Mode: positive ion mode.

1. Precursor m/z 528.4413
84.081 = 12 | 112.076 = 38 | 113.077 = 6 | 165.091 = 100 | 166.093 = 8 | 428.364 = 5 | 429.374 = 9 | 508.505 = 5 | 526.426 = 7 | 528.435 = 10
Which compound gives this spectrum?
Ion formula probably C34H58NO3+. Eluted at 8.8 min.
Annotated peaks: m/z 84.081 C5H10N+ | m/z 112.076 C6H10NO+ | m/z 165.091 C10H13O2+ | m/z 429.374 C29H49O2+ (loss of C5H9NO) | m/z 528.435 C34H58NO3+ (precursor)

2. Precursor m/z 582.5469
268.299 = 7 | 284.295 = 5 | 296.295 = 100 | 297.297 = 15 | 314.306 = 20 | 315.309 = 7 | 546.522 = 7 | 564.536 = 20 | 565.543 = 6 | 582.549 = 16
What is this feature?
Ion formula probably C36H72NO4+. A better scan would help confirm this. Eluted at 8.9 min.
Annotated peaks: m/z 268.299 C18H38N+ | m/z 284.295 C18H38NO+ | m/z 296.295 C19H38NO+ | m/z 314.306 C19H40NO2+ | m/z 546.522 C36H68NO2+ (loss of 2 H2O) | m/z 564.536 C36H70NO3+ (loss of H2O) | m/z 582.549 C36H72NO4+ (precursor)

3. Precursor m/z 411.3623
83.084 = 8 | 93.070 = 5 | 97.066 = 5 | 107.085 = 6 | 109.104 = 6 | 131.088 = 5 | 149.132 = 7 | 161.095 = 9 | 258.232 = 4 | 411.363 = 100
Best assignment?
Ion formula probably C29H47O+. A better scan would help confirm this. Eluted at 8.9 min.

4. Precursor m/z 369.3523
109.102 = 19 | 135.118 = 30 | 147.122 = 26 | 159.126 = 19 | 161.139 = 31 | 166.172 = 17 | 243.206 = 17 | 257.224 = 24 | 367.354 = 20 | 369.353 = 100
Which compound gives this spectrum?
Ion formula probably C27H45+. Some main peaks are unassigned, so the spectrum may be mixed. Eluted at 9.0 min.

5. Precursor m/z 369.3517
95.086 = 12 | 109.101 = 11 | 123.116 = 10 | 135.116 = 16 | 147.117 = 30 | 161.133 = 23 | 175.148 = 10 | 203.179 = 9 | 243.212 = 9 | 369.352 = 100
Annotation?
Tentatively 5-beta-cholestan-3-beta,6-beta-diol, CC(C)CCCC(C)C1CCC2C3CC(O)C4CC(O)CCC4(C)C3CCC12C or a related isomer (C27H48O2, [M+H-2H2O]+). Likely class: Steroids and steroid derivatives. Eluted at 9.0 min.
Annotated peaks: m/z 109.101 C8H13+ | m/z 123.116 C9H15+ | m/z 135.116 C10H15+ | m/z 147.117 C11H15+ | m/z 175.148 C13H19+ (loss of C14H26) | m/z 203.179 C15H23+ (loss of C12H22) | m/z 369.352 C27H45+ (precursor)
Chance of each structure: Cholesterol, CC(C)CCCC(C)C1CCC2C3CC=C4CC(O)CCC4(C)C3CCC12C as [M+H-H2O]+ (0.30) | 5-beta-cholestan-3-beta,6-beta-diol, CC(C)CCCC(C)C1CCC2C3CC(O)C4CC(O)CCC4(C)C3CCC12C as [M+H-2H2O]+ (0.05) | not listed (0.65)

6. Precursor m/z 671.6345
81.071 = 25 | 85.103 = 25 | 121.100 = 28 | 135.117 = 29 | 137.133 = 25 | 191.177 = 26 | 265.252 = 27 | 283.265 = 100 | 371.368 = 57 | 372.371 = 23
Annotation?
Ion formula probably C45H83O3+. A better scan would help confirm this. Eluted at 9.0 min.

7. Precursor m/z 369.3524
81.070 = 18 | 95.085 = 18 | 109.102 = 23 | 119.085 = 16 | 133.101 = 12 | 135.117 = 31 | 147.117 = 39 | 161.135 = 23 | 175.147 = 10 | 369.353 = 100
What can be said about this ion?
By mass alone: 147.117 C11H15+, 135.117 C10H15+, 133.101 C10H13+, 119.085 C9H11+, 95.085 C7H11+, 81.070 C6H9+. Eluted at 9.1 min.

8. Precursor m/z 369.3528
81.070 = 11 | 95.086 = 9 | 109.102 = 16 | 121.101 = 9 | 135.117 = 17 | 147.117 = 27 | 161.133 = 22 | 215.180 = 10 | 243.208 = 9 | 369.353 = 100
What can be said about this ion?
Tentatively Cholesterol, CC(C)CCCC(C)C1CCC2C3CC=C4CC(O)CCC4(C)C3CCC12C (C27H46O, [M+H-H2O]+). Likely class: Steroids and steroid derivatives. Eluted at 9.1 min.
Annotated peaks: m/z 81.070 C6H9+ | m/z 95.086 C7H11+ | m/z 109.102 C8H13+ | m/z 121.101 C9H13+ | m/z 135.117 C10H15+ | m/z 147.117 C11H15+ | m/z 369.353 C27H45+ (precursor)
Chance of each structure for C27H46O [M+H-H2O]+: Cholesterol, CC(C)CCCC(C)C1CCC2C3CC=C4CC(O)CCC4(C)C3CCC12C (0.60) | not listed (0.40)

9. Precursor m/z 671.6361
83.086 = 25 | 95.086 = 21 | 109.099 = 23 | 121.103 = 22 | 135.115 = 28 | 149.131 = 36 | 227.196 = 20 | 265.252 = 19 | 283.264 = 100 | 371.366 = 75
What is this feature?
By mass alone: 83.086 C6H11+. Eluted at 9.1 min.

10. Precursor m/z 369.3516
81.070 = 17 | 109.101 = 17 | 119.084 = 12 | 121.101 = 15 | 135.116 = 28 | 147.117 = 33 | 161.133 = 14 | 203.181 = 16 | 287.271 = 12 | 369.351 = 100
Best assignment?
Composition C27H45+; not identified further. A better scan would help confirm this. Eluted at 9.1 min.
Annotated peaks: m/z 81.070 C6H9+ | m/z 109.101 C8H13+ | m/z 119.084 C9H11+ | m/z 121.101 C9H13+ | m/z 135.116 C10H15+ | m/z 147.117 C11H15+ | m/z 161.133 C12H17+ | m/z 369.351 C27H45+ (precursor)

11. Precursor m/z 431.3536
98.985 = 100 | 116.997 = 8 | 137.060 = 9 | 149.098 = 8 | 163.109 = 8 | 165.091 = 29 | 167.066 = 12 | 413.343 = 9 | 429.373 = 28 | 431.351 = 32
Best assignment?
Ion formula probably C28H47O3+. A better scan would help confirm this. Some main peaks are unassigned, so the spectrum may be mixed. Eluted at 9.1 min.

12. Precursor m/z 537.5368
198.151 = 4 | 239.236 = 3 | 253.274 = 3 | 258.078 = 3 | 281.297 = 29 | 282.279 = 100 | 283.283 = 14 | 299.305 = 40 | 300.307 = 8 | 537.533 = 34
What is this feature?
Tentatively N-[2-(hexadecanoylamino)ethyl]hexadecanamide, CCCCCCCCCCCCCCCC(=O)NCCNC(=O)CCCCCCCCCCCCCCC or a related isomer (C34H68N2O2, [M+H]+). Likely class: Fatty Acyls. A better scan would help confirm this. Eluted at 9.4 min.
Annotated peaks: m/z 282.279 C18H36NO+ | m/z 299.305 C18H39N2O+ | m/z 537.533 C34H69N2O2+ (precursor)
Chance of each structure for C34H68N2O2 [M+H]+: N-[2-(hexadecanoylamino)ethyl]hexadecanamide, CCCCCCCCCCCCCCCC(=O)NCCNC(=O)CCCCCCCCCCCCCCC (0.63) | not listed (0.37)

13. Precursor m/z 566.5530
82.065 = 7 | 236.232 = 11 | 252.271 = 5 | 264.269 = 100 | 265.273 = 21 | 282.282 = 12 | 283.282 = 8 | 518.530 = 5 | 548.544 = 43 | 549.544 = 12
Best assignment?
A weak lead: Cer 36:1;O2, C36H71NO3, [M+H]+. A better scan would help confirm this. Eluted at 9.5 min.
Annotated peaks: m/z 82.065 C5H8N+ | m/z 264.269 C18H34N+ | m/z 518.530 C35H68NO+ (loss of CH4O2)

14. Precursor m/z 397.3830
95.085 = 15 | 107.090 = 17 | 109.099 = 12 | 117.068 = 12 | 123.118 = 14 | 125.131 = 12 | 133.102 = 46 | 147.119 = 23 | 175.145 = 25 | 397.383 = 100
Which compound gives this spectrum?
Ion formula probably C29H49+. Eluted at 9.6 min.

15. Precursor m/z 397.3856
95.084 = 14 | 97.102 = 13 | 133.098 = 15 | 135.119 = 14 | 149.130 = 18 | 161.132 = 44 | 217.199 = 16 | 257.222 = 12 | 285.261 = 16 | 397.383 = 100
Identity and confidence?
By mass alone: 161.132 C12H17+. Eluted at 9.6 min.

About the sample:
Organism or sample type: Homo sapiens
Instrument: maXis
Study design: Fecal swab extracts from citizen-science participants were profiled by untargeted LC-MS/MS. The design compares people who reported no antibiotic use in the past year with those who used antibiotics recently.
Preparation in this study: Swab heads extracted with 90% ethanol, sonicated, dried and resuspended; RP-HPLC (Kinetex C18) with Bruker Impact HD qTOF, positive ESI, data-dependent MS/MS, 13 min gradient.
This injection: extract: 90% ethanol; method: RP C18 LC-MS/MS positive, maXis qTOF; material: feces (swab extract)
Study: AMG 500 antibiotics 09222016
